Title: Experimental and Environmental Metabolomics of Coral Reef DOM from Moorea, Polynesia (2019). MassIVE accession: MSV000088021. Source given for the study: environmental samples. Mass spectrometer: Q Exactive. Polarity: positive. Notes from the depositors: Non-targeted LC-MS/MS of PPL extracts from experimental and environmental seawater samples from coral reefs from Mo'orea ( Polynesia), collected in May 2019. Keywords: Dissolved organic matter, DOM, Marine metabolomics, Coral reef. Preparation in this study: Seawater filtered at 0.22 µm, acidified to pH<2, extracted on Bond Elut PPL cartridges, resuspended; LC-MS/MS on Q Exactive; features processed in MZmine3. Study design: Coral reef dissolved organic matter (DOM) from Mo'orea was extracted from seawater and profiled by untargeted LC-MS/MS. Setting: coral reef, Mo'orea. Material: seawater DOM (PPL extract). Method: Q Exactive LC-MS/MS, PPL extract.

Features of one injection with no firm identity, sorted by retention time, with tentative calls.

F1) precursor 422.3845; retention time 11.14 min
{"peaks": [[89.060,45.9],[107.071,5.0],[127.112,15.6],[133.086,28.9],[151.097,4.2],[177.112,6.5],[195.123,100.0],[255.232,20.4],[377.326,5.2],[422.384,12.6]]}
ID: Ion C23H52NO5+, likely [M+NH4]+ of C23H48O5; structure open. Estimated probability 0.74.
Structure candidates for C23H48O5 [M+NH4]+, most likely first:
  0.17 2-[2-[2-(2-pentadecoxyethoxy)ethoxy]ethoxy]ethanol, CCCCCCCCCCCCCCCOCCOCCOCCOCCO
  0.83 other
Peak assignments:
  107.071: C4H11O3+
  127.112: C8H15O+
  151.097: C6H15O4+
  195.123: C8H19O5+
  377.326: C21H45O5+ (C2H7N lost)
  422.384: C23H52NO5+ precursor

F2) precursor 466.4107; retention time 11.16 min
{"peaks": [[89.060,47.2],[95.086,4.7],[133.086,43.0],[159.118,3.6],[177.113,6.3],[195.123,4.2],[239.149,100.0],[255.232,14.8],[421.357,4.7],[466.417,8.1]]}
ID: Ion C25H56NO6+, likely [M+NH4]+ of C25H52O6; structure open. Estimated probability 0.88.
Structure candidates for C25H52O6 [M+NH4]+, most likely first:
  0.29 CCCCCCCCCCCCCCCOCCOCCOCCOCCOCCO
  0.06 CCCCCCCCCCCCCC(C)OCCOCCOCCOCCOCCO (in silico)
  0.65 other
Peak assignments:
  95.086: C7H11+
  195.123: C8H19O5+
  239.149: C10H23O6+
  255.232: C16H31O2+

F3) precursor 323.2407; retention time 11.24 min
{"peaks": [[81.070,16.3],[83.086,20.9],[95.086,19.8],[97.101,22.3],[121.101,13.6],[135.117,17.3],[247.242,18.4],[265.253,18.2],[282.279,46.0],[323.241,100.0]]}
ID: Fragments with one fitting formula: 135.117 C10H15+, 121.101 C9H13+, 97.101 C7H13+, 95.086 C7H11+, 83.086 C6H11+, 81.070 C6H9+. No formula scored well. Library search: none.

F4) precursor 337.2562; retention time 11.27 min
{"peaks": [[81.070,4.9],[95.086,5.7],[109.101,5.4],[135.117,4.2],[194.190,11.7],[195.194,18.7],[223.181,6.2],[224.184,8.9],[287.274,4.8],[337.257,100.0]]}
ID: Fragments with one fitting formula: 135.117 C10H15+, 109.101 C8H13+, 95.086 C7H11+, 81.070 C6H9+. No formula scored well. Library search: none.

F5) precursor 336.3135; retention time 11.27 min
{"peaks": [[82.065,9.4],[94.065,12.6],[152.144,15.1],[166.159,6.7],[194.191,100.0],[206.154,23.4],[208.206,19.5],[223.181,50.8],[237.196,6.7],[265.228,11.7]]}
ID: Fragments with one fitting formula: 94.065 C6H8N+, 82.065 C5H8N+. No formula scored well. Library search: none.

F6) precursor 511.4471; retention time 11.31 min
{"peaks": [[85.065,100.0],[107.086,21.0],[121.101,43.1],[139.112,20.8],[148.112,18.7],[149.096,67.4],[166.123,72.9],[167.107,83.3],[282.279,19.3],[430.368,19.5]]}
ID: Tentative composition C30H59N2O4+. Estimated probability 0.65.
Peak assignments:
  85.065: C5H9O+
  107.086: C8H11+
  121.101: C9H13+
  139.112: C9H15O+
  148.112: C10H14N+
  149.096: C10H13O+
  166.123: C10H16NO+
  167.107: C10H15O2+
  282.279: C18H36NO+
  430.368: C28H48NO2+ (C2H11NO2 lost)

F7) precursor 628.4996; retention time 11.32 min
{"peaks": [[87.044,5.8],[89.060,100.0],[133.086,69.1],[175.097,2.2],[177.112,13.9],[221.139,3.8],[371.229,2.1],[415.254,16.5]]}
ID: Tentatively CCCCCCCCCCCCCCOCCOCCOCCOCCOCCOCCOCCOCCOCCO or a related isomer (C32H66O10, [M+NH4]+). Class: Organooxygen compounds. Estimated probability 0.66.
Structure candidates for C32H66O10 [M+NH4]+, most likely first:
  0.66 CCCCCCCCCCCCCCOCCOCCOCCOCCOCCOCCOCCOCCOCCO
  0.34 other
Peak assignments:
  87.044: C4H7O2+
  89.060: C4H9O2+
  133.086: C6H13O3+
  177.112: C8H17O4+
  415.254: C18H39O10+

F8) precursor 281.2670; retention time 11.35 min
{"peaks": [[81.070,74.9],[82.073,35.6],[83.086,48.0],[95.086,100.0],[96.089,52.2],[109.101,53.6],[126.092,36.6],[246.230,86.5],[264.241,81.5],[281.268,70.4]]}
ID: A weak lead: FA 18:2 amide, C18H33NO, [M+H]+. The selected precursor is its M+1 isotope peak. Estimated probability 0.62.

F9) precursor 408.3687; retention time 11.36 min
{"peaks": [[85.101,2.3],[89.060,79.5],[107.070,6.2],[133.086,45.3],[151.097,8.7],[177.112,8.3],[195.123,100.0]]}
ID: Tentatively 2-[2-[2-(2-tetradecoxyethoxy)ethoxy]ethoxy]ethanol, CCCCCCCCCCCCCCOCCOCCOCCOCCO or a related isomer (C22H46O5, [M+NH4]+). Class: Organooxygen compounds. Estimated probability 0.64.
Structure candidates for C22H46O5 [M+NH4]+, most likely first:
  0.64 2-[2-[2-(2-tetradecoxyethoxy)ethoxy]ethoxy]ethanol, CCCCCCCCCCCCCCOCCOCCOCCOCCO
  0.36 other
Peak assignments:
  107.070: C4H11O3+
  151.097: C6H15O4+
  195.123: C8H19O5+

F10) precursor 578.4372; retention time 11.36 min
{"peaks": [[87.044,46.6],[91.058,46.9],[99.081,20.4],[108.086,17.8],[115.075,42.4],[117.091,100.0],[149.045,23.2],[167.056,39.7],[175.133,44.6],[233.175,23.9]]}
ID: Fragments with one fitting formula: 149.045 C5H9O5+, 117.091 C6H13O2+, 115.075 C6H11O2+, 99.081 C6H11O+, 87.044 C4H7O2+. No formula scored well. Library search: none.

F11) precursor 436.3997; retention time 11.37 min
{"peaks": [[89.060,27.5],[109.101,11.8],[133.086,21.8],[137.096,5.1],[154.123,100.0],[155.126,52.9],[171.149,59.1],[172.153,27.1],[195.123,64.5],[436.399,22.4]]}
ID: Tentative composition C24H54NO5+. Estimated probability 0.79.
Peak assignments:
  109.101: C8H13+
  137.096: C9H13O+
  154.123: C9H16NO+
  195.123: C8H19O5+
  436.399: C24H54NO5+ precursor

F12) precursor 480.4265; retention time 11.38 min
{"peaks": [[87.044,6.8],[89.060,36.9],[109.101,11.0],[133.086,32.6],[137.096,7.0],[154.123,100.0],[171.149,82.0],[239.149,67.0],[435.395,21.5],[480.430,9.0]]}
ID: Tentative composition C26H58NO6+. Estimated probability 0.68.
Peak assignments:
  87.044: C4H7O2+
  109.101: C8H13+
  137.096: C9H13O+
  154.123: C9H16NO+
  239.149: C10H23O6+
  480.430: C26H58NO6+ precursor

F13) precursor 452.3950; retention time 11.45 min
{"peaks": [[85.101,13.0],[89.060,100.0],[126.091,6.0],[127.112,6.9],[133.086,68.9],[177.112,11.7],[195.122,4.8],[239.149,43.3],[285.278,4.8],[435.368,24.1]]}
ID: [M+NH4]+ of C24H50O6; probably CCCCCCCCCCCCCCOCCOCCOCCOCCOCCO or a near isomer. Class: Organooxygen compounds. Estimated probability 0.73.
Structure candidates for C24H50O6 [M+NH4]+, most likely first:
  0.73 CCCCCCCCCCCCCCOCCOCCOCCOCCOCCO
  0.27 other
Peak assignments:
  85.101: C6H13+
  127.112: C8H15O+
  195.122: C8H19O5+
  239.149: C10H23O6+
  435.368: C24H51O6+ (NH3 lost)

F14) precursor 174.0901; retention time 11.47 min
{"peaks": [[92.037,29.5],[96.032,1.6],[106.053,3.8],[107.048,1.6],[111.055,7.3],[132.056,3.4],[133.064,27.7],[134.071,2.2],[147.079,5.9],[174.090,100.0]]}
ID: Neutral losses: HCN to 147.079. Fragments with one fitting formula: 134.071 C7H8N3+, 132.056 C7H6N3+. No formula scored well. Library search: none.

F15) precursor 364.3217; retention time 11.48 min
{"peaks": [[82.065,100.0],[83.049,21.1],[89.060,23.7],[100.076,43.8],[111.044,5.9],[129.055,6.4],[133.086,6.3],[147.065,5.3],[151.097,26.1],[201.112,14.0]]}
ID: Ion formula C23H42NO2+; adduct and structure open. This scan alone may not settle the call. Estimated probability 0.93.
Peak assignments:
  82.065: C5H8N+
  83.049: C5H7O+
  100.076: C5H10NO+
  111.044: C6H7O2+

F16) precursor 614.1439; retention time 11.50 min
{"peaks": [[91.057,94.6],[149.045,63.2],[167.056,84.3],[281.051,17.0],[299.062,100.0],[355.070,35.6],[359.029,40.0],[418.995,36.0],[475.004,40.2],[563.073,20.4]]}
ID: No formula scored well. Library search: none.

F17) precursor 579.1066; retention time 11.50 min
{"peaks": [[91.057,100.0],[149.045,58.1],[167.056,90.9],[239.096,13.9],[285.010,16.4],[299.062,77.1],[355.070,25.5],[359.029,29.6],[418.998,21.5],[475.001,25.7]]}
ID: Reads as siloxane background ion. Estimated probability 0.95.

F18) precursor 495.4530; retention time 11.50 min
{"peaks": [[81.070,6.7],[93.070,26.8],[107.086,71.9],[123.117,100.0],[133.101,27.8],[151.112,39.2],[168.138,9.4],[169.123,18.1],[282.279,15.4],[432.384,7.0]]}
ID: Tentative composition C30H59N2O3+. Another ion of the same compound would help confirm this. Estimated probability 0.63.
Peak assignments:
  81.070: C6H9+
  93.070: C7H9+
  107.086: C8H11+
  123.117: C9H15+
  133.101: C10H13+
  151.112: C10H15O+
  168.138: C10H18NO+
  169.123: C10H17O2+
  282.279: C18H36NO+
  432.384: C28H50NO2+ (C2H9NO lost)

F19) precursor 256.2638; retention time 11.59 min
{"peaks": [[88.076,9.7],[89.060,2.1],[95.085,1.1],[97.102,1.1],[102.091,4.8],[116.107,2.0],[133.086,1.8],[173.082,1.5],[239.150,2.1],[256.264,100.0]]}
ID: Tentatively Palmitamide, CCCCCCCCCCCCCCCC(N)=O or a related isomer (C16H33NO, [M+H]+). Class: Fatty Acyls. Estimated probability 0.69.
Structure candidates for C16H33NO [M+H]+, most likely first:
  0.69 Palmitamide, CCCCCCCCCCCCCCCC(N)=O
  0.31 other
Peak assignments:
  88.076: C4H10NO+ (C12H24 lost)
  95.085: C7H11+ (C9H23NO lost)
  97.102: C7H13+ (C9H21NO lost)
  102.091: C5H12NO+ (C11H22 lost)
  116.107: C6H14NO+ (C10H20 lost)
  256.264: C16H34NO+ precursor

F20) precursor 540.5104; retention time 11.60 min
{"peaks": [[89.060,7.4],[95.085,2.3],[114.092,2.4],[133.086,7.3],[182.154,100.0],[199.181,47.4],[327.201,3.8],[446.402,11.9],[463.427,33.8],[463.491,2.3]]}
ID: Fragments with one fitting formula: 133.086 C6H13O3+, 89.060 C4H9O2+. Ranked ion formulas (unconfirmed): C32H66N3O3+, score 0.35. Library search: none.

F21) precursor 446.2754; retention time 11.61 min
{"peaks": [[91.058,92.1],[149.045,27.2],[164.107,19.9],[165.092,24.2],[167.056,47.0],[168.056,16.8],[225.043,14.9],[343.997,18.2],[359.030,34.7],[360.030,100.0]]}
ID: Tentative composition C22H40NO8+. This scan alone may not settle the call. Some main peaks are unassigned, so the spectrum may be mixed.

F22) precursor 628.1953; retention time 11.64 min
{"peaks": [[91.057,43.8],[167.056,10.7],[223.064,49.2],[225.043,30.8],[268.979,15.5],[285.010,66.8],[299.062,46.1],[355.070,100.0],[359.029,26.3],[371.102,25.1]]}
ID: Reads as siloxane background ion. Estimated probability 0.95.

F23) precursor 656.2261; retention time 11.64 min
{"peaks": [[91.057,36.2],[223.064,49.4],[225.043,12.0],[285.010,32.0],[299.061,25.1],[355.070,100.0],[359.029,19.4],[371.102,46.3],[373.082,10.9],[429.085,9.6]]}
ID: Reads as siloxane background ion. Estimated probability 0.95.

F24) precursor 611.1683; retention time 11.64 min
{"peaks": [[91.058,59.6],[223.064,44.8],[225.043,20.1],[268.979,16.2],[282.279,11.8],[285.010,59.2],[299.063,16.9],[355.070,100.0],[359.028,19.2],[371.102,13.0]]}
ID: Reads as siloxane background ion. Estimated probability 0.95.

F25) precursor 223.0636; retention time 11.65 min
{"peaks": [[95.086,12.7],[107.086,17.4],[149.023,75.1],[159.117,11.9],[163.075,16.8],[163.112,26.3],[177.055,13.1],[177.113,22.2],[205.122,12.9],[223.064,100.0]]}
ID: Fragments with one fitting formula: 107.086 C8H11+, 95.086 C7H11+. No formula scored well. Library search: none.

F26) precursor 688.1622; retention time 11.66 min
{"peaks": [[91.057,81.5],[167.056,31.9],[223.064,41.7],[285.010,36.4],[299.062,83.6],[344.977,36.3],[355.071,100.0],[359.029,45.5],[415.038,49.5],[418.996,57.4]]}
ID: Reads as siloxane background ion. Estimated probability 0.95.

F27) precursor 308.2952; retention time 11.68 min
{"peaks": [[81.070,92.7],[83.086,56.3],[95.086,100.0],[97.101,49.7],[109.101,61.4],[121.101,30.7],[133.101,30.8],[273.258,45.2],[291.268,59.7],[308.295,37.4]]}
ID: A weak lead: FA 20:2 amide, C20H37NO, [M+H]+. Estimated probability 0.50.
Peak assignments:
  81.070: C6H9+
  83.086: C6H11+
  95.086: C7H11+
  97.101: C7H13+
  109.101: C8H13+ (C12H25NO lost)
  121.101: C9H13+ (C11H25NO lost)
  133.101: C10H13+ (C10H25NO lost)
  273.258: C20H33+ (H2O + NH3 lost)
  291.268: C20H35O+ (NH3 lost)
  308.295: C20H38NO+ precursor

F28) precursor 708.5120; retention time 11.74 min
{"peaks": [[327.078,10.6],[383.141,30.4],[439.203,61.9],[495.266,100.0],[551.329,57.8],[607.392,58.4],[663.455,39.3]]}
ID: Reads as siloxane background ion. This scan alone may not settle the call. Estimated probability 0.93.

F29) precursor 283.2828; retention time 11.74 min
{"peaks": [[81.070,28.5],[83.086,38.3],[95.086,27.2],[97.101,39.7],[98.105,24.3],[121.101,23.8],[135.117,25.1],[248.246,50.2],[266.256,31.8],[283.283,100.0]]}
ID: Ion formula C18H36NO+; adduct and structure open. Class: Fatty Acyls. The selected precursor is its M+1 isotope peak. Estimated probability 0.98.

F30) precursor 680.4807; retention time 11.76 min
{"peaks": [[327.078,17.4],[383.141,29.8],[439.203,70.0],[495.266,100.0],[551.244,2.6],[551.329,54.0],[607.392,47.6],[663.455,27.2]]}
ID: Likely Tris(2,4-di-tert-butylphenyl)phosphate, CC(C)(C)c1ccc(OP(=O)(Oc2ccc(C(C)(C)C)cc2C(C)(C)C)Oc2ccc(C(C)(C)C)cc2C(C)(C)C)c(C(C)(C)C)c1 (C42H63O4P, [M+NH4]+). Class: Organic phosphoric acids and derivatives. Estimated probability 0.84.
Structure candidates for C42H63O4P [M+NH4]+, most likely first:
  0.84 Tris(2,4-di-tert-butylphenyl)phosphate, CC(C)(C)c1ccc(OP(=O)(Oc2ccc(C(C)(C)C)cc2C(C)(C)C)Oc2ccc(C(C)(C)C)cc2C(C)(C)C)c(C(C)(C)C)c1
  0.16 other
Peak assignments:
  327.078: C18H16O4P+
  383.141: C22H24O4P+
  439.203: C26H32O4P+
  495.266: C30H40O4P+ (C12H27N lost)
  551.329: C34H48O4P+ (C8H19N lost)
  607.392: C38H56O4P+ (C4H11N lost)
  663.455: C42H64O4P+ (NH3 lost)
